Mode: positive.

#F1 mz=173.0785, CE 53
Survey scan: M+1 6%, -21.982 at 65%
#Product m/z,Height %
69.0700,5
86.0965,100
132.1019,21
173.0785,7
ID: No confident formula. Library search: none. Observed at 1165 s.

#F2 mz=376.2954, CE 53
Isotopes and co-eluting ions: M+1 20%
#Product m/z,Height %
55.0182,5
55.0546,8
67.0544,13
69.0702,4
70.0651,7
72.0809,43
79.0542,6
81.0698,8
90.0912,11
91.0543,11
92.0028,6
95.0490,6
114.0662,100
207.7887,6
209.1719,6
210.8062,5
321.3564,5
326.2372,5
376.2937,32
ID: Ranked ion formulas (unconfirmed): C22H38N3O2+ (76% of fragment height). If right, neutral C22H37N3O2, [M+H]+. Assuming C22H38N3O2+: fragment formulas: 114.0662 C4H8N3O+, 95.0490 C6H7O+, 91.0543 C7H7+, 90.0912 C4H12NO+, 81.0698 C6H9+, 79.0542 C6H7+, 72.0809 C4H10N+, 70.0651 C4H8N+, 69.0702 C5H9+, 67.0544 C5H7+, 55.0546 C4H7+, 55.0182 C3H3O+. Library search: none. Observed at 1172 s.

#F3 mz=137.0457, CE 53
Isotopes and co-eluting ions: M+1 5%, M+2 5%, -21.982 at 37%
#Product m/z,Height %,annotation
55.0294,8,C2H3N2+
58.9943,3,
82.0400,6,C3H4N3+
92.0007,3,C4N2O+•
94.0400,7,C4H4N3+
96.0442,10,
110.0349,16,C4H4N3O+
119.0355,14,C5H3N4+
124.9945,3,
137.0459,100,precursor
ID: Likely Hypoxanthine, Oc1ncnc2nc[nH]c12 (C5H4N4O, [M+H]+). Class: Imidazopyrimidines. Observed at 1184 s.
Ranked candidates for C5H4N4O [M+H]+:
0.79 Hypoxanthine, Oc1ncnc2nc[nH]c12
0.05 Allopurinol, Oc1ncnc2n[nH]cc12
0.16 none of these

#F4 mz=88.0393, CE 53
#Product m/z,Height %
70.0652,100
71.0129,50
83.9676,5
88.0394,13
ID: Ion formula C3H6NO2+; adduct and structure open. The spectrum may be mixed. Observed at 1188 s.

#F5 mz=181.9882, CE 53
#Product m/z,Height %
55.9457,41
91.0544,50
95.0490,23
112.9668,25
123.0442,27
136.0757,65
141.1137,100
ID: No confident formula. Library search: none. Observed at 1214 s.

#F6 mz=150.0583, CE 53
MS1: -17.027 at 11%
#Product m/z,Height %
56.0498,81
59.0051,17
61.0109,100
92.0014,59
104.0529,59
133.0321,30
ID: Mass differences fit NH3 to 133.0321, CH2O2 to 104.0529. Fragments with one fitting formula: 56.0498 C3H6N+. No confident formula. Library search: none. Observed at 1217 s.

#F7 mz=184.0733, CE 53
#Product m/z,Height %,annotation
58.0655,10,C3H8N+
60.0811,11,C3H10N+
71.0730,33,
84.0446,10,C4H6NO+
86.0965,66,C5H12N+
91.9996,18,
92.0050,16,
98.9844,63,H4O4P+
106.9808,10,
125.0001,57,C2H6O4P+
147.9244,12,
169.0867,10,
177.0899,11,
184.0736,100,precursor
ID: Tentatively Phosphocholine, C[N+](C)(C)CCOP(=O)([O-])O or a related isomer (C5H15NO4P, [M]+). The spectrum may be mixed. Observed at 1230 s.
Ranked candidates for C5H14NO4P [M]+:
0.47 Phosphocholine, C[N+](C)(C)CCOP(=O)([O-])O
0.53 none of these

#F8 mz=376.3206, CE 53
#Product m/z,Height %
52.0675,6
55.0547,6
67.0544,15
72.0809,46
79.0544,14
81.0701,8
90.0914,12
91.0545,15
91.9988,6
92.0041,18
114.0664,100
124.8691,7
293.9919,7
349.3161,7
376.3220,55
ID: Ion C24H42NO2+, likely [M+H]+ of C24H41NO2; structure open. The spectrum may be mixed. Observed at 1252 s.

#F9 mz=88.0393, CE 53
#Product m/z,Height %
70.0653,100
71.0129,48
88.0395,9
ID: Ion formula C3H6NO2+; adduct and structure open. The spectrum may be mixed. Observed at 1255 s.

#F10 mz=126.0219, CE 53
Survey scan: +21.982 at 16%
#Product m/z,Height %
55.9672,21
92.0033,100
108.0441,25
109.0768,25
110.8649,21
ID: Best ion formula, uncertain: C2H8NO3S+. Much of the strong signal is not assigned to this ion. Observed at 1265 s.

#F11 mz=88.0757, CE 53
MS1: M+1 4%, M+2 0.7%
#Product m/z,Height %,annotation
61.9503,1,
70.0653,34,C4H8N+
71.0129,13,
84.0195,1,
88.0758,100,precursor
ID: Ion C4H10NO+, likely [M+H]+ of C4H9NO; structure open. Observed at 1274 s.
Ranked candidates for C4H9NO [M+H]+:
0.26 2-(1-Aziridinyl)ethanol, OCCN1CC1
0.05 2-aminobut-3-en-2-ol, C=CC(C)(N)O
0.04 3-aminobut-3-en-2-ol, C=C(N)C(C)O
0.65 none of these

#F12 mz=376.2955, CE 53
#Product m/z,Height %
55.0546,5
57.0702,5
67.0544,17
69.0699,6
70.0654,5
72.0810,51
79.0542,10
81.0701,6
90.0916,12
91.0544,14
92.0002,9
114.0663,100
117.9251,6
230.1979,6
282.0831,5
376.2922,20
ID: Ranked ion formulas (unconfirmed): C22H38N3O2+ (86% of fragment height). If right, neutral C22H37N3O2, [M+H]+. Assuming C22H38N3O2+: fragments: 114.0663 C4H8N3O+, 91.0544 C7H7+, 90.0916 C4H12NO+, 81.0701 C6H9+, 79.0542 C6H7+, 72.0810 C4H10N+, 70.0654 C4H8N+, 69.0699 C5H9+, 67.0544 C5H7+, 57.0702 C4H9+, 55.0546 C4H7+. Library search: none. The spectrum may be mixed. Observed at 1284 s.

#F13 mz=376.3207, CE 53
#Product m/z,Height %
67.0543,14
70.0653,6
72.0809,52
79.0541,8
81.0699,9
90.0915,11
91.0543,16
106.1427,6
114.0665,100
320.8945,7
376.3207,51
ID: Ion C24H42NO2+, likely [M+H]+ of C24H41NO2; structure open. The spectrum may be mixed. Observed at 1287 s.

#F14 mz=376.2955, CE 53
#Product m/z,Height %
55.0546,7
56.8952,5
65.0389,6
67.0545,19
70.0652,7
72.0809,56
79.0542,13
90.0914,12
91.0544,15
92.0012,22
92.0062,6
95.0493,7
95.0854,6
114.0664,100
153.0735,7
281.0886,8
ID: Ranked ion formulas (unconfirmed): C22H38N3O2+ (75% of fragment height). If right, neutral C22H37N3O2, [M+H]+. Assuming C22H38N3O2+: fragments: 114.0664 C4H8N3O+, 95.0854 C7H11+, 95.0493 C6H7O+, 91.0544 C7H7+, 90.0914 C4H12NO+, 79.0542 C6H7+, 72.0809 C4H10N+, 70.0652 C4H8N+, 67.0545 C5H7+, 65.0389 C5H5+, 55.0546 C4H7+. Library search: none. The spectrum may be mixed. Observed at 1307 s.

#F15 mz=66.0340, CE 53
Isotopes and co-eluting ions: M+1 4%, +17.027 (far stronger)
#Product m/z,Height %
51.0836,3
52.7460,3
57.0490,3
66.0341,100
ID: Best ion formula, uncertain: C4H4N+. Another ion of the same compound would help confirm this. Observed at 1310 s.

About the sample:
Organism or sample type: Mus musculus
Mass spectrometer: Thermo Q Exactive Orbitrap
Treatment: vehicle (saline)
Material: duodenum intestinal content
Time: 4 h after injection
Run details: chromatography: HILIC; Merck SeQuant ZIC-HILIC (150 x 2.1 mm, 5 µm); sample source: Intestinal content; treatment group: Vehicle
Title: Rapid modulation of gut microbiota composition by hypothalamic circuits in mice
